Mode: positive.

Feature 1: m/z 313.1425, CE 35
LARGE [>30%]: 91.0547 [C7H7+], 149.0233 [C8H5O3+]. SMALL [<10%]: 176.0254, 193.1339.
[M+H]+ of C19H20O4; probably Benzyl butyl phthalate, CCCCOC(=O)c1ccccc1C(=O)OCc1ccccc1 or a near isomer. (p = 0.86). Elutes at 1300 s.
Possible structures for C19H20O4 [M+H]+ (probability): Benzyl butyl phthalate, CCCCOC(=O)c1ccccc1C(=O)OCc1ccccc1 0.86; something else 0.14

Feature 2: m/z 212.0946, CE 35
LARGE [>30%]: 212.0949 [precursor]. SMALL [<10%]: 58.0660 [C3H8N+], 72.0815 [C4H10N+], 90.0918 [C4H12NO+], 123.0112 [C3H7O3S+ loss of C4H11NO], 168.0688 [C5H14NO3S+ loss of C2H4O].
The ion is C7H18NO4S+. Class: Organic sulfonic acids and derivatives. (p = 1.00). Elutes at 1303 s.
Possible structures for C7H17NO4S [M+H]+ (probability): C[N+](C)(CCO)CCCS(=O)(=O)[O-] 0.30; something else 0.70

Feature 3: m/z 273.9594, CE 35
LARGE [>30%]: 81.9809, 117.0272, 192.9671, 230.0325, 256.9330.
Ion formula probably C5H6ClN5NaOS2+. A better scan would help confirm this. Much of the strong signal is not assigned to this ion. Elutes at 1303 s.

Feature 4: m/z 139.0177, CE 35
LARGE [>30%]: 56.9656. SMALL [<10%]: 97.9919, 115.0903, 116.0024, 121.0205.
Probably not a sample metabolite as such: calcium adduct ion, CaC4H7N2O+. A better scan would help confirm this. (p = 0.90). Elutes at 1306 s.

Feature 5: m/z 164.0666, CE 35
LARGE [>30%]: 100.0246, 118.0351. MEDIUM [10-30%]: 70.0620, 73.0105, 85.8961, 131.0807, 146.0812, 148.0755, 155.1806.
Probably not a sample metabolite as such: magnesium adduct ion, MgC6H10N3O+. (p = 0.65). Elutes at 1307 s.

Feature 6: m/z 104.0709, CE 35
LARGE [>30%]: 86.0605 [C4H8NO+ loss of H2O], 104.0710 [precursor]. MEDIUM [10-30%]: 57.0342 [C3H5O+ loss of CH5NO], 58.0659 [C3H8N+ loss of CH2O2]. SMALL [<10%]: 78.8928.
[M+H]+ of C4H9NO2; best candidate, uncertain: 3-aminoisobutanoic acid, CC(CN)C(=O)O. (p = 0.62). Elutes at 1310 s.
Possible structures for C4H9NO2 [M+H]+ (probability): 3-aminoisobutanoic acid, CC(CN)C(=O)O 0.62; something else 0.38

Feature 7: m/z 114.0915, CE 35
LARGE [>30%]: 70.0658 [C4H8N+ loss of C2H4O], 88.0767 [C4H10NO+ loss of C2H2]. MEDIUM [10-30%]: 57.3858, 101.6247, 104.7058.
Likely formula C6H11NO ([M+H]+, ion C6H12NO+). (p = 0.86). Elutes at 1310 s.
Possible structures for C6H13NO2 [M+H-H2O]+ (probability): 4-(2-Hydroxyethyl)morpholine, OCCN1CCOCC1 0.16; something else 0.84

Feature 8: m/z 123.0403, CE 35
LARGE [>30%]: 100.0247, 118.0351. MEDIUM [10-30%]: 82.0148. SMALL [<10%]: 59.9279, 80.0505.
Probably not a sample metabolite as such: magnesium adduct ion, MgC4H7N2O+. (p = 0.90). Elutes at 1313 s.

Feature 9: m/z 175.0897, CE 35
LARGE [>30%]: 88.0221 [C3H6NS+ loss of C4H9NO], 130.0322 [C5H8NOS+ loss of C2H7N]. SMALL [<10%]: 86.0062 [C3H4NS+ loss of C4H11NO], 165.1332.
[M+H]+ of C7H14N2OS; best candidate, uncertain: N,N-dimethylmorpholine-4-carbothioamide, CN(C)C(=S)N1CCOCC1. (p = 0.59). Elutes at 1313 s.
Possible structures for C7H14N2OS [M+H]+ (probability): N,N-dimethylmorpholine-4-carbothioamide, CN(C)C(=S)N1CCOCC1 0.59; something else 0.41

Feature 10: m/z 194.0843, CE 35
LARGE [>30%]: 72.0814 [C4H10N+], 194.0845 [precursor]. MEDIUM [10-30%]: 87.0446 [C4H7O2+], 123.0111 [C3H7O3S+ loss of C4H9N]. SMALL [<10%]: 71.0735, 135.0439, 141.0215, 147.0803.
Likely formula C7H17NO4S ([M+H-H2O]+, ion C7H16NO3S+). A better scan would help confirm this. (p = 0.71). Elutes at 1317 s.
Possible structures for C7H17NO4S [M+H-H2O]+ (probability): 3-[2-hydroxypropyl(methyl)amino]propane-1-sulfonic acid, CC(O)CN(C)CCCS(=O)(=O)O 0.32; something else 0.68

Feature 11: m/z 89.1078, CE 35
LARGE [>30%]: 72.0814 [C4H10N+ loss of NH3].
Ion formula probably C4H13N2+. (p = 0.85). Elutes at 1317 s.
Possible structures for C4H12N2 [M+H]+ (probability): Putrescine, NCCCCN 0.07; 1,1-Dimethylethylenediamine, CN(C)CCN 0.03; something else 0.90

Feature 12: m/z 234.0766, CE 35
LARGE [>30%]: 144.9930 [C3H6NaO3S+ loss of C4H11NO], 234.0752 [precursor]. MEDIUM [10-30%]: 112.0736 [C4H11NNaO+], 155.0705, 173.0812, 217.1072. SMALL [<10%]: 111.0452, 142.1383, 201.0085.
[M+Na]+ of C7H17NO4S; best candidate, uncertain: C[N+](C)(CCO)CCCS(=O)(=O)[O-]. (p = 0.59). Elutes at 1320 s.
Possible structures for C7H17NO4S [M+Na]+ (probability): C[N+](C)(CCO)CCCS(=O)(=O)[O-] 0.59; something else 0.41

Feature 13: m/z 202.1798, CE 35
LARGE [>30%]: 102.0918 [C5H12NO+], 202.1801 [precursor]. SMALL [<10%]: 58.0620, 62.0609 [C2H8NO+], 174.1075.
[M+H]+ of C11H23NO2; best candidate, uncertain: 4-Hydroxy-1-(2-hydroxyethyl)-2,2,6,6-tetramethylpiperidine, CC1(C)CC(O)CC(C)(C)N1CCO. (p = 0.65). Elutes at 1321 s.
Possible structures for C11H23NO2 [M+H]+ (probability): 4-Hydroxy-1-(2-hydroxyethyl)-2,2,6,6-tetramethylpiperidine, CC1(C)CC(O)CC(C)(C)N1CCO 0.65; something else 0.35

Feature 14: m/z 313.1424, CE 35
LARGE [>30%]: 91.0547 [C7H7+], 149.0233 [C8H5O3+]. SMALL [<10%]: 176.0260, 193.1341.
[M+H]+ of C19H20O4; probably Benzyl butyl phthalate, CCCCOC(=O)c1ccccc1C(=O)OCc1ccccc1 or a near isomer. (p = 0.86). Elutes at 1324 s.
Possible structures for C19H20O4 [M+H]+ (probability): Benzyl butyl phthalate, CCCCOC(=O)c1ccccc1C(=O)OCc1ccccc1 0.86; something else 0.14

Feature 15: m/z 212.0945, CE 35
LARGE [>30%]: 212.0950 [precursor]. SMALL [<10%]: 58.0660 [C3H8N+], 72.0814 [C4H10N+], 90.0919 [C4H12NO+], 123.0113 [C3H7O3S+ loss of C4H11NO], 168.0687 [C5H14NO3S+ loss of C2H4O].
The ion is C7H18NO4S+. (p = 1.00). Elutes at 1327 s.
Possible structures for C7H17NO4S [M+H]+ (probability): C[N+](C)(CCO)CCCS(=O)(=O)[O-] 0.30; something else 0.70

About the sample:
Organism: Mus musculus
Instrument: Thermo Q Exactive Orbitrap
Preparation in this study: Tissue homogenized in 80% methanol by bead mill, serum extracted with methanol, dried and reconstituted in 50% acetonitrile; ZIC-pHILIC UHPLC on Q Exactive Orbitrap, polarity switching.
Health: normal pregnancy (euglycemic)
Material: fetal brain
Genotype: wild type dam
Time: embryonic day 15
Treatment: 13C-glucose infusion of dam for 3 hours
Study: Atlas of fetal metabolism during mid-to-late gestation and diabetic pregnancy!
